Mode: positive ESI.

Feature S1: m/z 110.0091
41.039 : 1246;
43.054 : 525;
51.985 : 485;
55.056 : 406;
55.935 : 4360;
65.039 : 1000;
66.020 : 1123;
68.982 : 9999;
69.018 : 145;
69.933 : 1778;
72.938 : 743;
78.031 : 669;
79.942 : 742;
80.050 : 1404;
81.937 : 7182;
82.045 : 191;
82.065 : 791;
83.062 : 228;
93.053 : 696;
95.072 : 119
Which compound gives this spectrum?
Likely inorganic or metal-containing ion. Estimated probability 0.80.

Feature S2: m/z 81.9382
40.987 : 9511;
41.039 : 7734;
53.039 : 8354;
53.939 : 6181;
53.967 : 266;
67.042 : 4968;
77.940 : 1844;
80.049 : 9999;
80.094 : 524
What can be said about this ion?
No annotation.

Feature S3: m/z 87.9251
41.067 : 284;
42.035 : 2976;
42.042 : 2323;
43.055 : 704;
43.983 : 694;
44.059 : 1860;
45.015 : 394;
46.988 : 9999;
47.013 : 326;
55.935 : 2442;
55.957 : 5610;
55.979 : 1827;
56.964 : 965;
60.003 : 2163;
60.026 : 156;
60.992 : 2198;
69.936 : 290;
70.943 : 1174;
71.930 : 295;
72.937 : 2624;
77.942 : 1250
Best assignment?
Likely inorganic or metal-containing ion. Estimated probability 0.80.

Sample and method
Organism: Homo sapiens
Mass spectrometer: 6545 Q-TOF LC/MS
Dose: 25 uL injection
Project: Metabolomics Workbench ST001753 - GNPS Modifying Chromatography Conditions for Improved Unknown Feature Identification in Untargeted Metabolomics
Tags: GNPS
